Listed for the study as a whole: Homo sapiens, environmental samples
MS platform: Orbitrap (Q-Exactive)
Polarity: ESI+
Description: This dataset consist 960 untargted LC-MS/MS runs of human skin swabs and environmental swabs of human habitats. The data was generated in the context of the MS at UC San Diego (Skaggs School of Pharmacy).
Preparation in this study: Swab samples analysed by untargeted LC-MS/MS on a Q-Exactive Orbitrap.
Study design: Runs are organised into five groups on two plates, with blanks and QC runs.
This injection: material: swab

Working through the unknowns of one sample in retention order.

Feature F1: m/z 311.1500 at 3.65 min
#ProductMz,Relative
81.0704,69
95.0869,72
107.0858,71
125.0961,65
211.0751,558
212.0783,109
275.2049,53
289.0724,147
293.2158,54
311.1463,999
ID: Fragments with one fitting formula: 107.0858 C8H11+, 81.0704 C6H9+.

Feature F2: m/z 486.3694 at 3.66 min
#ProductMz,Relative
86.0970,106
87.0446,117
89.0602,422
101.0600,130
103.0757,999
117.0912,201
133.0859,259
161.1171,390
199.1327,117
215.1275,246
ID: Fragments with one fitting formula: 103.0757 C5H11O2+, 101.0600 C5H9O2+, 89.0602 C4H9O2+, 87.0446 C4H7O2+, 86.0970 C5H12N+.

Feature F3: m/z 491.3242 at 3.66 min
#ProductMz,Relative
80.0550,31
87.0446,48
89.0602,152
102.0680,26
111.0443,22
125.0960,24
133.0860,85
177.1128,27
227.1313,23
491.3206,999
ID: Fragments with one fitting formula: 111.0443 C6H7O2+, 89.0602 C4H9O2+, 87.0446 C4H7O2+.

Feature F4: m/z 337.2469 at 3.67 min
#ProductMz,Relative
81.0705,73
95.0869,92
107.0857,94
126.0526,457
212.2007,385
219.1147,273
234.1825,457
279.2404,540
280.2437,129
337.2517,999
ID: Fragments with one fitting formula: 107.0857 C8H11+, 81.0705 C6H9+.

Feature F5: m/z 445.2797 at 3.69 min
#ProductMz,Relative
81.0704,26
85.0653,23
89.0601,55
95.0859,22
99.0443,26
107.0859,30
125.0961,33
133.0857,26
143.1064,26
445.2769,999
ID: Fragments with one fitting formula: 107.0859 C8H11+, 99.0443 C5H7O2+, 95.0859 C7H11+, 89.0601 C4H9O2+, 85.0653 C5H9O+, 81.0704 C6H9+.

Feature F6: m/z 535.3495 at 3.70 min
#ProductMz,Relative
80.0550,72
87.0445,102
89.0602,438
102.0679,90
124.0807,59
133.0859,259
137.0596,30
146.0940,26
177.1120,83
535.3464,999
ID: Fragments with one fitting formula: 89.0602 C4H9O2+, 87.0445 C4H7O2+. Candidate ion formulas, none certain: C26H52N2O7P+ (score 0.17, explains 86%).

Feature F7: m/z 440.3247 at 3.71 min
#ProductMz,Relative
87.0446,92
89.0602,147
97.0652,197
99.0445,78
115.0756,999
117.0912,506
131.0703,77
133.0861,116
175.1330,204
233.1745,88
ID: Fragments with one fitting formula: 115.0756 C6H11O2+, 99.0445 C5H7O2+, 97.0652 C6H9O+, 89.0602 C4H9O2+, 87.0446 C4H7O2+.

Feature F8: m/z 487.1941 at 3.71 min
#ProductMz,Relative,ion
89.0602,276,C4H9O2+
107.0494,239,C7H7O+
133.0649,228,C9H9O+
133.0859,200,
153.0545,113,C8H9O3+
177.0545,203,C10H9O3+
178.0622,147,C10H10O3+•
191.0700,109,C11H11O3+
325.1429,999,C20H21O4+
326.1463,249,
ID: Best ion formula, uncertain: C26H31O9+. A better scan would help confirm this.

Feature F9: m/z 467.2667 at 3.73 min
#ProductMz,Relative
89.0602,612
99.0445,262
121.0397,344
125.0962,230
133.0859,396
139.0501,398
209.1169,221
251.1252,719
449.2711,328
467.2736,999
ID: Fragments with one fitting formula: 139.0501 C6H7N2O2+, 99.0445 C5H7O2+, 89.0602 C4H9O2+.

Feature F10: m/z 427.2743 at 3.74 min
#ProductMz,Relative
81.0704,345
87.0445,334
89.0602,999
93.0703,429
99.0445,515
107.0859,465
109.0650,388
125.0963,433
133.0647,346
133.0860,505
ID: Fragments with one fitting formula: 125.0963 C8H13O+, 109.0650 C7H9O+, 107.0859 C8H11+, 99.0445 C5H7O2+, 93.0703 C7H9+, 89.0602 C4H9O2+, 87.0445 C4H7O2+, 81.0704 C6H9+.

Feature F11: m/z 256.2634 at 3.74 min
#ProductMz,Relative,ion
95.0860,53,C7H11+
105.0339,53,
142.1589,55,C9H20N+
144.1382,75,C8H18NO+
163.0752,65,
200.2007,323,C12H26NO+
201.2041,52,
212.2007,553,C13H26NO+
213.2040,42,
256.2631,999,precursor
ID: Likely formula C16H33NO ([M+H]+, ion C16H34NO+).

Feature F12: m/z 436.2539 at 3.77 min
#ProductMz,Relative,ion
83.0872,298,
125.0962,482,C8H13O+
175.0963,541,C8H15O4+
189.1119,582,C9H17O4+
213.1118,769,C11H17O4+
227.1275,883,C12H19O4+
231.1224,986,C11H19O5+
245.1380,999,C12H21O5+
383.2057,274,C20H31O7+
401.2165,764,C20H33O8+
ID: Best ion formula, uncertain: C20H38NO9+.

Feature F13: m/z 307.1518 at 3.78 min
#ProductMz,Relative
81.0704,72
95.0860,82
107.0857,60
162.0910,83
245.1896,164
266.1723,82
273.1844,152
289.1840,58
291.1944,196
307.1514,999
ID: Composition C15H24NaO5+; not identified further. A better scan would help confirm this.

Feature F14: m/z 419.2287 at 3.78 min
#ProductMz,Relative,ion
83.0861,627,C6H11+
97.1016,398,C7H13+
125.0962,682,C8H13O+
175.0964,638,C8H15O4+
189.1119,666,C9H17O4+
213.1119,846,C11H17O4+
227.1275,999,C12H19O4+
231.1223,605,C11H19O5+
245.1380,572,C12H21O5+
401.2166,672,C20H33O8+
ID: Best ion formula, uncertain: C20H35O9+.

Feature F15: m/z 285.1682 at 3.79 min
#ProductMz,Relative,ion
81.0704,432,C6H9+
93.0703,751,C7H9+
95.0869,371,
119.0856,374,C9H11+
121.1028,270,
185.1323,671,C14H17+
203.1429,528,C14H19O+
221.1533,999,C14H21O2+
231.1378,509,C15H19O2+
249.1483,501,C15H21O3+
ID: Likely formula C15H24O5 ([M+H]+, ion C15H25O5+).

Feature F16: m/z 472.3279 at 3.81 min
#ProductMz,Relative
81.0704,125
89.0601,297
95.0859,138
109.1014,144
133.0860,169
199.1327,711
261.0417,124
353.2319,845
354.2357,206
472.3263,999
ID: Fragments with one fitting formula: 109.1014 C8H13+, 95.0859 C7H11+, 89.0601 C4H9O2+, 81.0704 C6H9+. Candidate ion formulas, none certain: C25H46NO7+ (score 0.24, explains 75%).

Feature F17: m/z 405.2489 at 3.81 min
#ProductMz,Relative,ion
97.1015,779,C7H13+
107.0858,267,C8H11+
125.0961,999,C8H13O+
189.1119,847,C9H17O4+
217.1432,712,C11H21O4+
227.1274,396,C12H19O4+
245.1380,686,C12H21O5+
285.2055,741,C16H29O4+
286.2090,311,
387.2372,560,C20H35O7+
ID: Best ion formula, uncertain: C20H37O8+.

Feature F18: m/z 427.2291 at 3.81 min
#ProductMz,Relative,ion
89.0601,47,C4H9O2+
97.1015,30,C7H13+
107.0857,34,C8H11+
125.0960,49,C8H13O+
161.0593,30,C10H9O2+
211.0938,141,C9H16NaO4+
217.1429,55,C11H21O4+
239.1250,43,C11H20NaO4+
267.1198,63,C12H20NaO5+
427.2296,999,precursor
ID: Best ion formula, uncertain: C20H36NaO8+.

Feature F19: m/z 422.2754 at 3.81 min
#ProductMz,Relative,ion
97.1015,567,C7H13+
107.0858,246,C8H11+
125.0962,823,C8H13O+
189.1119,873,C9H17O4+
217.1432,999,C11H21O4+
227.1273,376,C12H19O4+
245.1380,861,C12H21O5+
369.2268,246,C20H33O6+
387.2375,843,C20H35O7+
388.2413,256,
ID: Best ion formula, uncertain: C20H40NO8+.

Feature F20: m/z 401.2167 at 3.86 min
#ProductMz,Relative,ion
83.0860,968,C6H11+
97.1016,628,C7H13+
111.0807,469,C7H11O+
125.0962,702,C8H13O+
175.0988,562,
189.1119,650,C9H17O4+
227.1274,440,C12H19O4+
249.1118,691,
267.1222,434,C14H19O5+
401.2150,999,precursor
ID: [M+H]+ of C20H32O8; a weak lead is (AA-BD)2 cylic, O=C1CCCCC(=O)OCCCCOC(=O)CCCCC(=O)OCCCCO1 or something close to it. A better scan would help confirm this.
Ranked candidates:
- (AA-BD)2 cylic, O=C1CCCCC(=O)OCCCCOC(=O)CCCCC(=O)OCCCCO1 as [M+H]+, p=40%
- (AA-BD)2 linear, O=C(O)CCCCC(=O)OCCCCOC(=O)CCCCC(=O)OCCCCO as [M+H-H2O]+, p=3%
- not listed, p=57%

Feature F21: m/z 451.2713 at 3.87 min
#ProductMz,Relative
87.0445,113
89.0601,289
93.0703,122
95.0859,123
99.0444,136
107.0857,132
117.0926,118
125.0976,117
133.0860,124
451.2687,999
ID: Best ion formula, uncertain: C21H40NO9+. What was isolated is the M+1 isotope of that ion.

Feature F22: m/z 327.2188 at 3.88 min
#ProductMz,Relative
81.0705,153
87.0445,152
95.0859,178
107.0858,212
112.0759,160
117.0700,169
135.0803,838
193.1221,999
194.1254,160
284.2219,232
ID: Fragments with one fitting formula: 117.0700 C9H9+, 112.0759 C6H10NO+, 107.0858 C8H11+, 95.0859 C7H11+, 87.0445 C4H7O2+, 81.0705 C6H9+.

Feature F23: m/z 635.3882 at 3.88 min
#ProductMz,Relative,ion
80.0557,122,
87.0445,297,C4H7O2+
89.0602,999,C4H9O2+
102.0679,163,
117.0913,60,C6H13O2+
124.0808,116,
133.0859,595,
177.1119,213,C8H17O4+
221.1413,60,
278.1894,61,
ID: [M+H]+ of C28H58O15; best candidate, uncertain: HO-PEG14-OH, OCCOCCOCCOCCOCCOCCOCCOCCOCCOCCOCCOCCOCCOCCO. A better scan would help confirm this.
Ranked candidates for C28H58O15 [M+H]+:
- HO-PEG14-OH, OCCOCCOCCOCCOCCOCCOCCOCCOCCOCCOCCOCCOCCOCCO, p=66%
- not listed, p=34%

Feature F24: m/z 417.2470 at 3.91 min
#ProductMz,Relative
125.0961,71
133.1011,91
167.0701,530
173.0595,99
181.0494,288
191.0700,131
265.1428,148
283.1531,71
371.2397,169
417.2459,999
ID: Not annotated.

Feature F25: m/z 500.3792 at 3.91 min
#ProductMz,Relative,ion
85.0289,50,C4H5O2+
89.0601,57,C4H9O2+ from *COC(C)CO
115.0755,112,C6H11O2+
117.0912,999,C6H13O2+
118.0945,77,
175.1327,434,C9H19O3+
176.1360,49,
233.1743,167,C12H25O4+
447.3463,64,
483.3523,62,C24H51O9+
ID: [M+NH4]+ of C24H50O9, probably PPG (8), CC(O)COC(C)COC(C)COC(C)COC(C)COC(C)COC(C)COC(C)CO.
Ranked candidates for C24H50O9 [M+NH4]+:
- PPG (8), CC(O)COC(C)COC(C)COC(C)COC(C)COC(C)COC(C)COC(C)CO, p=75%
- OCCCOCCCOCCCOCCCOCCCOCCCOCCCOCCCO, p=5%
- CC(O)COC(C)COC(C)COC(C)COCC(C)OCC(C)OCC(C)OCC(C)O, p=4%
- not listed, p=16%

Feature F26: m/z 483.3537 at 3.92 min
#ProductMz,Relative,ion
89.0602,126,C4H9O2+
99.0808,73,C6H11O+
115.0756,152,C6H11O2+
117.0912,999,C6H13O2+
118.0947,71,
123.0418,86,
133.0858,71,
175.1327,303,C9H19O3+
233.1740,91,C12H25O4+
447.3457,110,
ID: [M+H]+ of C24H50O9; best candidate, uncertain: PPG (8), CC(O)COC(C)COC(C)COC(C)COC(C)COC(C)COC(C)COC(C)CO. Likely class: Organooxygen compounds. A better scan would help confirm this.
Ranked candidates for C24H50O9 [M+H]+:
- PPG (8), CC(O)COC(C)COC(C)COC(C)COC(C)COC(C)COC(C)COC(C)CO, p=57%
- OCCCOCCCOCCCOCCCOCCCOCCCOCCCOCCCO, p=3%
- not listed, p=40%

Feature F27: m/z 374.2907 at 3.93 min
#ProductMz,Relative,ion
81.0704,145,C6H9+
95.0860,152,C7H11+
99.0444,151,C5H7O2+
255.1951,999,C15H27O3+
256.1986,187,
285.2059,135,C16H29O4+
312.2006,118,
341.1951,134,
357.2091,116,
374.2897,438,precursor
ID: Best ion formula, uncertain: C20H40NO5+. A better scan would help confirm this.

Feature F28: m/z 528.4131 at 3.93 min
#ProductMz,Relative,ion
87.0445,55,C4H7O2+
89.0602,212,C4H9O2+
99.0444,55,C5H7O2+
117.0912,209,C6H13O2+
133.0860,103,
143.1065,210,C8H15O2+
175.1328,99,C9H19O3+
177.1124,42,C8H17O4+
242.2840,999,C16H36N+
243.2873,64,
ID: Best ion formula, uncertain: C26H58NO9+. A better scan would help confirm this.

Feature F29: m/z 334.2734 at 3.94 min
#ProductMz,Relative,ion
91.0547,443,C7H7+
92.0580,37,
119.0857,47,C9H11+
225.1636,24,
242.2111,258,C14H28NO2+
243.1743,96,
243.2135,51,
289.1794,138,
290.1824,28,
334.2736,999,precursor
ID: Likely formula C21H36NO2 ([M]+, ion C21H36NO2+).
Ranked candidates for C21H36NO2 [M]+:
- C[N+](C)(CCCCCCCCCCCC(=O)O)Cc1ccccc1 (in silico), p=21%
- not listed, p=79%

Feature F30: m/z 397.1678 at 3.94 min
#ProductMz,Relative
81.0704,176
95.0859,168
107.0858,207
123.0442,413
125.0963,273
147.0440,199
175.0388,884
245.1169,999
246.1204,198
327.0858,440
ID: Fragments with one fitting formula: 107.0858 C8H11+, 95.0859 C7H11+, 81.0704 C6H9+.
